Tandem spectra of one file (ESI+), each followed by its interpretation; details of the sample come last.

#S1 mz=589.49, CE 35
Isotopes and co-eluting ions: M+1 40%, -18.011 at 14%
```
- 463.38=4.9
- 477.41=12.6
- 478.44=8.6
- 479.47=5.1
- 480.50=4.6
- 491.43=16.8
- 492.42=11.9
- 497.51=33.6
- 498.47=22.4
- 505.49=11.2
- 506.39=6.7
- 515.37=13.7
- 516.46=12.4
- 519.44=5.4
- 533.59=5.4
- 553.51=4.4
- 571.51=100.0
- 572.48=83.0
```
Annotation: Best ion formula, uncertain: C37H65O5+. This spectrum alone may not be enough to confirm it. RT = 51.8 min

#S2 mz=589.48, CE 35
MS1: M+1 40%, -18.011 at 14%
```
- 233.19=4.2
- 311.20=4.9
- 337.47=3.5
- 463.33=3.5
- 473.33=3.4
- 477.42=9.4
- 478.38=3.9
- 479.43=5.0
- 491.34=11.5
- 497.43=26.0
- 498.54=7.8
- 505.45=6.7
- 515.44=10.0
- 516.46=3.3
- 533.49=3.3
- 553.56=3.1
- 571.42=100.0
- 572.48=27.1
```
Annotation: Best ion formula, uncertain: C37H65O5+. This spectrum alone may not be enough to confirm it. RT = 51.8 min

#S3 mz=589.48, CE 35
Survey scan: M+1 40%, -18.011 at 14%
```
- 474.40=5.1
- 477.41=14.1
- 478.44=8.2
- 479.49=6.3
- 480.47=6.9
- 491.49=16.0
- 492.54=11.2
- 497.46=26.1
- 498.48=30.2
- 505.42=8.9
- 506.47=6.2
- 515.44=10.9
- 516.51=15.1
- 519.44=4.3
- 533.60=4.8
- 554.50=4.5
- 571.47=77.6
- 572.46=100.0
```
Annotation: Best ion formula, uncertain: C37H65O5+. This spectrum alone may not be enough to confirm it. (p = 0.71). RT = 51.8 min

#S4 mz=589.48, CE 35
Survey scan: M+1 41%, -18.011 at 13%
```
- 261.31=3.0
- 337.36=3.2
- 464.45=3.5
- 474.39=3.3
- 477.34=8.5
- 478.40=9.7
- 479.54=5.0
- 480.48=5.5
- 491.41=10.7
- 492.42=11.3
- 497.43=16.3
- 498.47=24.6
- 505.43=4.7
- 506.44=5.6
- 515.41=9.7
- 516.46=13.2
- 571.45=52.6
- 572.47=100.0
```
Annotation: Best ion formula, uncertain: C37H65O5+. This spectrum alone may not be enough to confirm it. RT = 51.9 min

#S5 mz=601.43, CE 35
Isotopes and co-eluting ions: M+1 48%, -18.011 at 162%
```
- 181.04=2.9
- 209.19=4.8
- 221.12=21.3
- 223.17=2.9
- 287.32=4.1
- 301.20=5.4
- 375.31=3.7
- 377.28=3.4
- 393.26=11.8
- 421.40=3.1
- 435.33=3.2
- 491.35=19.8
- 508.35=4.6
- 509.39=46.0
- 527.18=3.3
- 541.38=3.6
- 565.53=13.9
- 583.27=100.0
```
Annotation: Best ion formula, uncertain: C40H57O4+. This spectrum alone may not be enough to confirm it. RT = 51.9 min

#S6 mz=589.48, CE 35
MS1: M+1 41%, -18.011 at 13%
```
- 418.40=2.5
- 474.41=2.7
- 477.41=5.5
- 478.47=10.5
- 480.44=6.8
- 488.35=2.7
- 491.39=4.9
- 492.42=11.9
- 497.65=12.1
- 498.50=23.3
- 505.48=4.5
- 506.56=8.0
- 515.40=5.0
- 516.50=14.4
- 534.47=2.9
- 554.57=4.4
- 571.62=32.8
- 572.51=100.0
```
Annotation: Best ion formula, uncertain: C37H65O5+. This spectrum alone may not be enough to confirm it. RT = 52.0 min

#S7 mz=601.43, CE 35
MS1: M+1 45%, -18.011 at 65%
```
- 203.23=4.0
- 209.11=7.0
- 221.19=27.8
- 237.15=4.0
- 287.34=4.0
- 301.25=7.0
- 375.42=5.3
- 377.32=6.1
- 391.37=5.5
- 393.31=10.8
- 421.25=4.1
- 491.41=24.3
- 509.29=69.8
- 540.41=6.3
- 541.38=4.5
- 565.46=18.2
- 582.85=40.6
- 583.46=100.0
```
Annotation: Best ion formula, uncertain: C40H57O4+. This spectrum alone may not be enough to confirm it. RT = 52.0 min

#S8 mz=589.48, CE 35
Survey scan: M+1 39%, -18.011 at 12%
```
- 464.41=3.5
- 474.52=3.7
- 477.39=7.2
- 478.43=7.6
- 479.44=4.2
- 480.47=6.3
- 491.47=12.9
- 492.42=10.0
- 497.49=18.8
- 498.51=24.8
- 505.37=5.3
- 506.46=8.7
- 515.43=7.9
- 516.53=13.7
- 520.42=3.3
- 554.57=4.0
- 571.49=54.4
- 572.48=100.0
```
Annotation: Best ion formula, uncertain: C37H65O5+. This spectrum alone may not be enough to confirm it. RT = 52.0 min

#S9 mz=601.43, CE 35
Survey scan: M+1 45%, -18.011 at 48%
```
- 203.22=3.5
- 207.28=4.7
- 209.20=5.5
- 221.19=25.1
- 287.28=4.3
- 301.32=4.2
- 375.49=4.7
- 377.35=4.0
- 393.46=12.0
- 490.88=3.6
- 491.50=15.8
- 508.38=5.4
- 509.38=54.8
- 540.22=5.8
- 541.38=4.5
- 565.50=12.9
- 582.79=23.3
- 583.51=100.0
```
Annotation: Best ion formula, uncertain: C40H57O4+. This spectrum alone may not be enough to confirm it. RT = 52.1 min

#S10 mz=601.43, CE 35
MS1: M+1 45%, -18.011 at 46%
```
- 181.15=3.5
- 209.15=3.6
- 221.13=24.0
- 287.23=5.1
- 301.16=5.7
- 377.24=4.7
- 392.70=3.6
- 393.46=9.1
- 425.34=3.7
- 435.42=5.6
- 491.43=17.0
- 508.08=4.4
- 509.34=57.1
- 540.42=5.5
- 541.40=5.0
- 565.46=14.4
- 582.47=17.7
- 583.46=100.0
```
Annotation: Best ion formula, uncertain: C40H57O4+. This spectrum alone may not be enough to confirm it. RT = 52.1 min

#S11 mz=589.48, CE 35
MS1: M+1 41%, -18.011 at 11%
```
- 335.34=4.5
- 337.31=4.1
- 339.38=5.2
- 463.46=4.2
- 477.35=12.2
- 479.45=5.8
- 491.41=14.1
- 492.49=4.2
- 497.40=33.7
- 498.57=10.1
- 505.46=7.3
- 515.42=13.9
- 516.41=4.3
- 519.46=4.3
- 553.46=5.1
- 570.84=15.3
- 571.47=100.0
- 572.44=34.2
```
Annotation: Best ion formula, uncertain: C37H65O5+. This spectrum alone may not be enough to confirm it. RT = 52.1 min

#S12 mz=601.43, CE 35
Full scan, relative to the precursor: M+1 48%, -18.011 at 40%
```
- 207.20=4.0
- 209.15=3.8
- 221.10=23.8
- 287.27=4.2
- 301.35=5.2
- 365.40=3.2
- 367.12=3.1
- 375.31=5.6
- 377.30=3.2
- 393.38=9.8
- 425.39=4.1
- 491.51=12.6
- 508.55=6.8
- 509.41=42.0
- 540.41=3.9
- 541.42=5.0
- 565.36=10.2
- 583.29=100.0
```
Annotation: Best ion formula, uncertain: C40H57O4+. This spectrum alone may not be enough to confirm it. RT = 52.1 min

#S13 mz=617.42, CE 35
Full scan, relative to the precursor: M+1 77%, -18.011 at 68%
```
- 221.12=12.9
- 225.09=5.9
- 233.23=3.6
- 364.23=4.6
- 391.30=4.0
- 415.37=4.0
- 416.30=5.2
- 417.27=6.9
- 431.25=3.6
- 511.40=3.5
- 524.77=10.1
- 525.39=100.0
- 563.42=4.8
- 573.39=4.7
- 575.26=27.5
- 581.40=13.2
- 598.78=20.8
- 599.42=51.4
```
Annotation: Best ion formula, uncertain: C40H57O5+. This spectrum alone may not be enough to confirm it. (p = 0.59). RT = 52.1 min.
Chance of each structure for C40H56O5 [M+H]+: Fucoxanthinol, CC(C=C=C1C(C)(C)CC(O)CC1(C)O)=CC=CC(C)=CC=CC=C(C)C=CC=C(C)C(=O)CC12OC1(C)CC(O)CC2(C)C, p=16%; CC(C=CC=C(C#CC1C(C)=CC(O)CC1(C)C)CO)=CC=CC=C(C)C=CC=C(C)C(=O)CC1C(C)(C)CC(O)CC1(C)O, p=6%; Allenicmytiloxanthin, CC(C=C=C1C(C)(C)CC(O)CC1(C)O)=CC=CC(C)=CC=CC=C(C)C=CC=C(C)C(O)=CC(=O)C1(C)CC(O)CC1(C)C, p=3%; not listed, p=75%

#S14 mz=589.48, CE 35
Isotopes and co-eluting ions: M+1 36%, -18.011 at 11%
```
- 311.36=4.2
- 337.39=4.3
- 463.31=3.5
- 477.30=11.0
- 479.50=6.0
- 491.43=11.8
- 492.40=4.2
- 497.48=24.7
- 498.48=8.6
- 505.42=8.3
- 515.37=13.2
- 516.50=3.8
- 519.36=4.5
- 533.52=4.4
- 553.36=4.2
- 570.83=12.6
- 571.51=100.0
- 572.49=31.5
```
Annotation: Best ion formula, uncertain: C37H65O5+. This spectrum alone may not be enough to confirm it. RT = 52.2 min

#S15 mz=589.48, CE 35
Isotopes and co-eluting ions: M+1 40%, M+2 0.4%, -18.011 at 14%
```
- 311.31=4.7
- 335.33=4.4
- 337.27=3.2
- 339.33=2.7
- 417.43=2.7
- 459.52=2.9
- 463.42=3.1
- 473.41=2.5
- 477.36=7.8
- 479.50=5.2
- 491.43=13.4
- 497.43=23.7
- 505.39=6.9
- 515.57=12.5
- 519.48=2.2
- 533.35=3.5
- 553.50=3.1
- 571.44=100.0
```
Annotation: Best ion formula, uncertain: C37H65O5+. This spectrum alone may not be enough to confirm it. RT = 52.2 min

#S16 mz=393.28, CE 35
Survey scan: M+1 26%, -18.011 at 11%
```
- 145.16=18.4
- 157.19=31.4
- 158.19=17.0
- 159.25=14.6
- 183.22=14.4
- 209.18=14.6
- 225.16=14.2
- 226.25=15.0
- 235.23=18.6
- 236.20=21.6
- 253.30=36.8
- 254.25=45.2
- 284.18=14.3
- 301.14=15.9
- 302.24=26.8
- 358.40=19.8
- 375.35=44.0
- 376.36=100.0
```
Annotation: Best ion formula, uncertain: C27H37O2+. This spectrum alone may not be enough to confirm it. RT = 52.3 min

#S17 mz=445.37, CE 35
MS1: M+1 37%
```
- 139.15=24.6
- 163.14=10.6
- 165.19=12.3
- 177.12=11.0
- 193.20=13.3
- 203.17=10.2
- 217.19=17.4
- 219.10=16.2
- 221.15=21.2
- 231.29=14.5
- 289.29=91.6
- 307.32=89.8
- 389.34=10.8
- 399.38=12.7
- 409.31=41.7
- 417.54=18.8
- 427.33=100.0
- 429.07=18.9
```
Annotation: Best ion formula, uncertain: C29H49O3+. This spectrum alone may not be enough to confirm it. RT = 52.3 min

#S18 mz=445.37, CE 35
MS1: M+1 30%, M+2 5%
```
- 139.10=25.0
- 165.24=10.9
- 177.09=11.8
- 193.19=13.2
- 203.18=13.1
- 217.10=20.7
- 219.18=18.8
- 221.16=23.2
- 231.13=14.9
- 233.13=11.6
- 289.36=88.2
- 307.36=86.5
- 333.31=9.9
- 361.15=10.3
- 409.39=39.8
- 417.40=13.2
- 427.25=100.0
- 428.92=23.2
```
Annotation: Best ion formula, uncertain: C29H49O3+. This spectrum alone may not be enough to confirm it. RT = 52.4 min

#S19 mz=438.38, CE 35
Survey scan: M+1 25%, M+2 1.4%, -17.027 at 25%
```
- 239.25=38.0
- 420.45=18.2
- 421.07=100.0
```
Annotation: Best ion formula, uncertain: C23H52NO6+. This spectrum alone may not be enough to confirm it. RT = 52.4 min

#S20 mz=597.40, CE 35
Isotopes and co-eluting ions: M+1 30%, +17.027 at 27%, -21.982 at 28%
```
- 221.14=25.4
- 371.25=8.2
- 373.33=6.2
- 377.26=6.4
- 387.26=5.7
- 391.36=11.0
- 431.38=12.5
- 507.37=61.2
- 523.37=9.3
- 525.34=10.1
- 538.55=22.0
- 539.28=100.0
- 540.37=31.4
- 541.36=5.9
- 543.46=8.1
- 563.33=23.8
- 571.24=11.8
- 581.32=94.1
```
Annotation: Best ion formula, uncertain: C33H57O9+. This spectrum alone may not be enough to confirm it. RT = 52.5 min

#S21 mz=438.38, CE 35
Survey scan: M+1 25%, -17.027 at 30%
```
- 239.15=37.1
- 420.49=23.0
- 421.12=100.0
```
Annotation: Best ion formula, uncertain: C23H52NO6+. This spectrum alone may not be enough to confirm it. RT = 52.5 min

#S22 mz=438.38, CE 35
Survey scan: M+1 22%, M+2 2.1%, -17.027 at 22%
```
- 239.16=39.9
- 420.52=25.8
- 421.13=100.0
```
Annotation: Best ion formula, uncertain: C23H52NO6+. This spectrum alone may not be enough to confirm it. RT = 52.6 min

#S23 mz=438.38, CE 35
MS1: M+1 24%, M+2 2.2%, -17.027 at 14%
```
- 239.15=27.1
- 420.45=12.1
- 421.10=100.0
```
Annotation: Best ion formula, uncertain: C23H52NO6+. This spectrum alone may not be enough to confirm it. RT = 52.7 min

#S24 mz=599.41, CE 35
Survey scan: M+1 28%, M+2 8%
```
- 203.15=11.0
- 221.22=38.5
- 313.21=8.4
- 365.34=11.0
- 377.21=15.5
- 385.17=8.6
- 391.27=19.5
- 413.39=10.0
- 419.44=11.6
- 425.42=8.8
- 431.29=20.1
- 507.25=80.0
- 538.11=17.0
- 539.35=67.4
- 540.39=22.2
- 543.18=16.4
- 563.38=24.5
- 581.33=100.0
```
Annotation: Best ion formula, uncertain: C40H55O4+. This spectrum alone may not be enough to confirm it. RT = 52.8 min

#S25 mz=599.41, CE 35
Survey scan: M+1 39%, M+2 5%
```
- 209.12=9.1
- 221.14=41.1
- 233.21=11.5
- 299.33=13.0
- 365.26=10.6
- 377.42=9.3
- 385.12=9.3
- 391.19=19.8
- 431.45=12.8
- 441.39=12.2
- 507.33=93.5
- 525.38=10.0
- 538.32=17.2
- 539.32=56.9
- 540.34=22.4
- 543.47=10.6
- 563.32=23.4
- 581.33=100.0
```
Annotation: Best ion formula, uncertain: C40H55O4+. This spectrum alone may not be enough to confirm it. RT = 52.9 min

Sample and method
Listed for the study as a whole: Physcomitrium patens, blank sample
Instrument: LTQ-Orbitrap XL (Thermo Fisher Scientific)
Sample: organism: Physcomitrium patens; treatment: 15N treatment; strain: Gransden
Dataset: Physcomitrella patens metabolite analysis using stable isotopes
